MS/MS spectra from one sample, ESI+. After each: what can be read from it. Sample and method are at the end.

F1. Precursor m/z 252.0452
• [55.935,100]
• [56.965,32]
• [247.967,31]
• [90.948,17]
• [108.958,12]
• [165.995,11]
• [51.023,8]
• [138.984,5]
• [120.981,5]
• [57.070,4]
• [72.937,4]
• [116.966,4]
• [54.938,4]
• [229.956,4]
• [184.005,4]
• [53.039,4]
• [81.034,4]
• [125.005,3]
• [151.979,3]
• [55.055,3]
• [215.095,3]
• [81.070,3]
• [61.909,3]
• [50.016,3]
Likely inorganic or metal-containing ion. Confidence 0.80. Retention 217 s.

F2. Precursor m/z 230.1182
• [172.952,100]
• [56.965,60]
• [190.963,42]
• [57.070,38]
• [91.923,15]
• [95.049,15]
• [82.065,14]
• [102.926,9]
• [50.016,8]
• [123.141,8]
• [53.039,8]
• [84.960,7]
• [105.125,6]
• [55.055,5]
By mass alone: 95.049 C6H7O+, 82.065 C5H8N+, 57.070 C4H9+, 55.055 C4H7+, 53.039 C4H5+. Retention 681 s.

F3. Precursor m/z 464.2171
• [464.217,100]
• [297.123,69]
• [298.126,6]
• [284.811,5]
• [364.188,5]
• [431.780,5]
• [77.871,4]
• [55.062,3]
Ion formula probably C26H30N3O5+. Confidence 0.75. Retention 482 s.
Peak assignments: m/z 464.217 C26H30N3O5+ precursor; m/z 364.188 C18H26N3O5+ loss of C8H4; m/z 297.123 C17H17N2O3+ loss of C9H13NO2

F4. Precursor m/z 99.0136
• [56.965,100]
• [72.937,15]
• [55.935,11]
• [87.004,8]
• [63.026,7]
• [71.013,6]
Likely inorganic or metal-containing ion. Confidence 0.80. Retention 549 s.

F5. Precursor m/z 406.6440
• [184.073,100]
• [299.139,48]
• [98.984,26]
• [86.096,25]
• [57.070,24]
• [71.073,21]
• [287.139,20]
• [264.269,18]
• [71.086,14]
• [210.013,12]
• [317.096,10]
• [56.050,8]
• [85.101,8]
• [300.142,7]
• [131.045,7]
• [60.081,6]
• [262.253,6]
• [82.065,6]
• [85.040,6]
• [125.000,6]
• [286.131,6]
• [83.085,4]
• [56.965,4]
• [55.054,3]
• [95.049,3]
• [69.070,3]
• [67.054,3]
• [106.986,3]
By mass alone: 86.096 C5H12N+, 85.101 C6H13+, 85.040 C3H5N2O+, 82.065 C5H8N+, 71.086 C5H11+, 60.081 C3H10N+, 57.070 C4H9+, 56.050 C3H6N+. Retention 679 s.

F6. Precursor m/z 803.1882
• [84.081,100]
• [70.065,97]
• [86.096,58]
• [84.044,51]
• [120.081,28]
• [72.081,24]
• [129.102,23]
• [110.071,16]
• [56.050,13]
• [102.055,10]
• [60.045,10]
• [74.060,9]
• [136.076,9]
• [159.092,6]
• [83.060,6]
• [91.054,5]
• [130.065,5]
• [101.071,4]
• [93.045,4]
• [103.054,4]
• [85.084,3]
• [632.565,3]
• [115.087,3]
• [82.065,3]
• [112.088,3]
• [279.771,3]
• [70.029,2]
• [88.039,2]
By mass alone: 159.092 C10H11N2+, 136.076 C8H10NO+, 129.102 C6H13N2O+, 120.081 C8H10N+, 110.071 C5H8N3+, 102.055 C4H8NO2+, 91.054 C7H7+, 86.096 C5H12N+, 84.081 C5H10N+, 84.044 C4H6NO+, 83.060 C4H7N2+, 74.060 C3H8NO+, 72.081 C4H10N+, 70.065 C4H8N+, 60.045 C2H6NO+, 56.050 C3H6N+. Commonly read as 120.081 (phenylalanine immonium), 110.071 (histidine immonium), 86.096 (leucine or isoleucine immonium), though other structures fit. Retention 536 s.

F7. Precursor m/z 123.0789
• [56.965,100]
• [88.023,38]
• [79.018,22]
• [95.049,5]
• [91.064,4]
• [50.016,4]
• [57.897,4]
By mass alone: 95.049 C6H7O+, 79.018 C5H3O+. Retention 807 s.

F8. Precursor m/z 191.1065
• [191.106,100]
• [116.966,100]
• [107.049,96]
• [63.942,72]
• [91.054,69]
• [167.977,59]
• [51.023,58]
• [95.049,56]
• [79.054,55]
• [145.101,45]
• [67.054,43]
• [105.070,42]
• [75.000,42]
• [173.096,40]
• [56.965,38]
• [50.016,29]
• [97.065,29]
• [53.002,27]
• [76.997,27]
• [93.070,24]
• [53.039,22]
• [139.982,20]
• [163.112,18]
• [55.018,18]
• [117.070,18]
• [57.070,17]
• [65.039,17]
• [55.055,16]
Ion formula C12H15O2+; adduct and structure open. Confidence 1.00. Retention 502 s.
Peak assignments: m/z 191.106 C12H15O2+ precursor; m/z 173.096 C12H13O+ loss of H2O; m/z 163.112 C11H15O+ loss of CO; m/z 145.101 C11H13+ loss of CH2O2; m/z 117.070 C9H9+ loss of C3H6O2; m/z 107.049 C7H7O+ loss of C5H8O; m/z 105.070 C8H9+ loss of C4H6O2; m/z 97.065 C6H9O+ loss of C6H6O; m/z 95.049 C6H7O+ loss of C6H8O; m/z 93.070 C7H9+ loss of C5H6O2; m/z 91.054 C7H7+ loss of C5H8O2; m/z 79.054 C6H7+ loss of C6H8O2; m/z 67.054 C5H7+ loss of C7H8O2; m/z 65.039 C5H5+ loss of C7H10O2; m/z 57.070 C4H9+ loss of C8H6O2; m/z 55.055 C4H7+ loss of C8H8O2; m/z 55.018 C3H3O+ loss of C9H12O; m/z 53.039 C4H5+ loss of C8H10O2; m/z 53.002 C3HO+ loss of C9H14O; m/z 51.023 C4H3+ loss of C8H12O2; m/z 50.016 C4H2+•

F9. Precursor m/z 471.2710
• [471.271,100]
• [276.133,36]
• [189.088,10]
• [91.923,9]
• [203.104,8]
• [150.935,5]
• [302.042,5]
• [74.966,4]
Ion formula probably C26H40NaO6+. Confidence 0.66. Retention 708 s.
Peak assignments: m/z 471.271 C26H40NaO6+ precursor; m/z 276.133 C14H21NaO4+•; m/z 203.104 C11H16NaO2+; m/z 189.088 C10H14NaO2+

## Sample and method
Source: Homo sapiens
Mass spectrometer: Q Exactive
Sample: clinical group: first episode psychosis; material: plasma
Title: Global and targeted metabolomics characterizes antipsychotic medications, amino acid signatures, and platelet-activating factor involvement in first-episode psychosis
